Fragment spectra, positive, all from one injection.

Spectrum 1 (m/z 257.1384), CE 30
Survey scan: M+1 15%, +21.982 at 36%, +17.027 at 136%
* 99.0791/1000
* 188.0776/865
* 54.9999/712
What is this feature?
Tentative composition C13H21O5+. Another ion of the same compound would help confirm this. Eluted at 376 s.

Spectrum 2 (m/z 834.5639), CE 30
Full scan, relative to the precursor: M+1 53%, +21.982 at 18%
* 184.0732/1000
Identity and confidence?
Tentative composition C47H81NO9P+. (p = 0.68). Eluted at 379 s.

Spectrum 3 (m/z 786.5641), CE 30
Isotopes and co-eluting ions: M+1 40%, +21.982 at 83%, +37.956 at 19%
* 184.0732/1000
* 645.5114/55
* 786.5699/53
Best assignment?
Tentative composition C43H81NO9P+. Eluted at 379 s.

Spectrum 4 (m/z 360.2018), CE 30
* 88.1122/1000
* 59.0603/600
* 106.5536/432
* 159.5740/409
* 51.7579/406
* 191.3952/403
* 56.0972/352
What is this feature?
Composition C17H30NO7+; not identified further. Another ion of the same compound would help confirm this. Some main peaks are unassigned, so the spectrum may be mixed. The spectrum may be mixed. Eluted at 379 s.

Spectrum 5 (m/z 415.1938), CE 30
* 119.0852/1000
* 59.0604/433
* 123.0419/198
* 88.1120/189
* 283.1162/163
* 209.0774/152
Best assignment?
Tentative composition C18H32NaO9+. Another ion of the same compound would help confirm this. (p = 0.65) The spectrum may be mixed. Eluted at 376 s.

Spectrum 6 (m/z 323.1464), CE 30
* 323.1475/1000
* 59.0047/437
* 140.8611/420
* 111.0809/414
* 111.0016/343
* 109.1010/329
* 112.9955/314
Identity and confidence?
Composition C15H24NaO6+; not identified further. Another ion of the same compound would help confirm this. The spectrum may be mixed. Eluted at 377 s.

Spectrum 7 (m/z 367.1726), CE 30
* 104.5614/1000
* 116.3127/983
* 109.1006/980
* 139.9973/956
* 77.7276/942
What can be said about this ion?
Tentative composition C17H28NaO7+. Another ion of the same compound would help confirm this. Some main peaks are unassigned, so the spectrum may be mixed. The spectrum may be mixed. Eluted at 378 s.

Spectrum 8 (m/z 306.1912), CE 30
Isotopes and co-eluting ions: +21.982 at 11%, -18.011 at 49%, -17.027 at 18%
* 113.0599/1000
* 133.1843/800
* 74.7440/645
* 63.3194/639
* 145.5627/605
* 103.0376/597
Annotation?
Composition C14H28NO6+; not identified further. This scan alone may not settle the call. Some main peaks are unassigned, so the spectrum may be mixed. Eluted at 377 s.

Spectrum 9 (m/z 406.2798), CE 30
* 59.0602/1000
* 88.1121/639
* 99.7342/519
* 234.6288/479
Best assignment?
Tentative composition C20H40NO7+. This scan alone may not settle the call. Some main peaks are unassigned, so the spectrum may be mixed. The spectrum may be mixed. Eluted at 378 s.

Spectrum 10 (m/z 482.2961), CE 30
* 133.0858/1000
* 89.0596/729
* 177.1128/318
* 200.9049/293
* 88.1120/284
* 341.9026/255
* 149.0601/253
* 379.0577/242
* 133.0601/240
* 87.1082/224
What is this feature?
Composition C22H44NO10+; not identified further. This scan alone may not settle the call. (p = 0.96) The spectrum may be mixed. Eluted at 378 s.

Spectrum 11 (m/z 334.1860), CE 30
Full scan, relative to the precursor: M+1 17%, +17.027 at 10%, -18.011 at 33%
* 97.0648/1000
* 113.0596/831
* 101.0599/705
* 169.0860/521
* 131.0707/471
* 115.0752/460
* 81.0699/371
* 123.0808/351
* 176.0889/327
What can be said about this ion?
Ion C15H28NO7+, likely [M+NH4]+ of C15H24O7; structure open. (p = 0.78). Eluted at 379 s.

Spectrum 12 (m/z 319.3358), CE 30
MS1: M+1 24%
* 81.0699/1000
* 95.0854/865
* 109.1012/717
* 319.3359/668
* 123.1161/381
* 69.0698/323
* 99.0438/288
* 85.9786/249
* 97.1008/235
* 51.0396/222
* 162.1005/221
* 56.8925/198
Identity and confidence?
Main product ions: 123.1161 C9H15+, 109.1012 C8H13+, 97.1008 C7H13+, 95.0854 C7H11+, 81.0699 C6H9+, 69.0698 C5H9+. Tentative composition C23H43+. (p = 0.79). Eluted at 378 s.

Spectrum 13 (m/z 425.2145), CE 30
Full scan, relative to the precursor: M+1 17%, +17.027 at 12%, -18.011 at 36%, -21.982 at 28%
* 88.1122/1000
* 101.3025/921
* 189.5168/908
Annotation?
Tentative composition C20H34NaO8+. Another ion of the same compound would help confirm this. Some main peaks are unassigned, so the spectrum may be mixed. Eluted at 379 s.

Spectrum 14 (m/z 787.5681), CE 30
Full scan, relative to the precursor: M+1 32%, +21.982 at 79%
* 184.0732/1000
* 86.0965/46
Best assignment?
Tentative composition C43H81NO9P+. Eluted at 377 s.

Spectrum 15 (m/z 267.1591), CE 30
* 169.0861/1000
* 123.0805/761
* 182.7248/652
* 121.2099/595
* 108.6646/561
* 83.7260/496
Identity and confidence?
Composition C15H23O4+; not identified further. The spectrum may be mixed. Eluted at 378 s.

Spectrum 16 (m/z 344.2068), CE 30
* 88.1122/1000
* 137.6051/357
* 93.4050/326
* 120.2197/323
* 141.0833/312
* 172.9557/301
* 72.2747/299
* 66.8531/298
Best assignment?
Tentative composition C17H30NO6+. Another ion of the same compound would help confirm this. Some main peaks are unassigned, so the spectrum may be mixed. The spectrum may be mixed. Eluted at 379 s.

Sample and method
Source: Caenorhabditis elegans
Acquired on: Thermo Orbitrap ID-X Tribrid
Study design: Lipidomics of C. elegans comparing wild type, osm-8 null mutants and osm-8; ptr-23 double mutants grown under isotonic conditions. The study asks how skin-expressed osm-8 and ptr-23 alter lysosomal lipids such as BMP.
Method: positive mode lipidomics, C18
Genotype: osm-8(dr170) mutant
Time: day 1 adult
Material: whole worms (day 1 adults)
Medium: NGM plates with OP50, 51 mM NaCl
Title: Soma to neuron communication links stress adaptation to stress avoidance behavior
